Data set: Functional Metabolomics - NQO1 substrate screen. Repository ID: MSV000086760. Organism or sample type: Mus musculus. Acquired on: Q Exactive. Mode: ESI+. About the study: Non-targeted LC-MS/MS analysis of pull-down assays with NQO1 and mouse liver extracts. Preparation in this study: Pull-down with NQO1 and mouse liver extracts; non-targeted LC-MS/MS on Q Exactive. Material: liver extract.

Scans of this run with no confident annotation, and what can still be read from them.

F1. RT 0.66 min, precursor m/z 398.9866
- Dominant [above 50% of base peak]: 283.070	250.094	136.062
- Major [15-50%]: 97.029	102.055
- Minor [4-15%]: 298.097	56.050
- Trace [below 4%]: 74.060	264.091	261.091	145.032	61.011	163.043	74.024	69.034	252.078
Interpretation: Unassigned.

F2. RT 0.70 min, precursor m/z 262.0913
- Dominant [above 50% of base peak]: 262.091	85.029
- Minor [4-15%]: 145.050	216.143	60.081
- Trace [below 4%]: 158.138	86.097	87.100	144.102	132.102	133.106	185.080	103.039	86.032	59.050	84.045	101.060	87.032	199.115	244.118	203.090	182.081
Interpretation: Tentatively 4-(2-Hydroxyethyl)-1-piperazineethanesulfonic acid, O=S(=O)(O)CCN1CCN(CCO)CC1 (C8H18N2O4S, [M+Na]+). The selected precursor is its M+1 isotope peak. (p = 0.57)

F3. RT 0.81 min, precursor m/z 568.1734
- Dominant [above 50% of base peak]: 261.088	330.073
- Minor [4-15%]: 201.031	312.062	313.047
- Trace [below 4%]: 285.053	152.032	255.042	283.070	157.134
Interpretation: Formula candidates: C26H31N3NaO8S+ 0.38.

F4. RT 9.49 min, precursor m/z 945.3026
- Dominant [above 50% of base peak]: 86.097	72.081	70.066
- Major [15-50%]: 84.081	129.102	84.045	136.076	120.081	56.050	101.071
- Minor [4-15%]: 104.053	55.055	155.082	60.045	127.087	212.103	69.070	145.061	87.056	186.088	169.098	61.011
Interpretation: Unknown.

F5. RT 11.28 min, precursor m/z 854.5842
- Dominant [above 50% of base peak]: 89.060 [C4H9O2+]	133.086 [C6H13O3+]
- Major [15-50%]: 71.086 [C5H11+]	87.044 [C4H7O2+]	247.206 [C17H27O+]	57.071 [C4H9+]	85.101 [C6H13+]	291.232 [C19H31O2+]
- Minor [4-15%]: 177.113 [C8H17O4+]	147.081 [C10H11O+]	121.065 [C8H9O+]	131.070 [C6H11O3+]	165.091 [C10H13O2+]	175.096 [C8H15O4+]	746.603	530.966
- Trace [below 4%]: 467.532	163.112	502.322	73.065	298.969	166.164
Interpretation: Tentatively CCCCCCCCCc1ccc(OCCOCCOCCOCCOCCOCCOCCOCCOCCOCCOCCOCCOCCOCCO)cc1 or a related isomer (C43H80O15, [M+NH4]+). (p = 0.52).
Structure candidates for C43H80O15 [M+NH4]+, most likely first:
  CCCCCCCCCc1ccc(OCCOCCOCCOCCOCCOCCOCCOCCOCCOCCOCCOCCOCCOCCO)cc1: 33%
  CCC(C)CCC(CC)c1ccc(OCCOCCOCCOCCOCCOCCOCCOCCOCCOCCOCCOCCOCCOCCO)cc1: 6%
  CCCCCCC(C)(C)c1ccc(OCCOCCOCCOCCOCCOCCOCCOCCOCCOCCOCCOCCOCCOCCO)cc1: 4%
  none of these: 57%
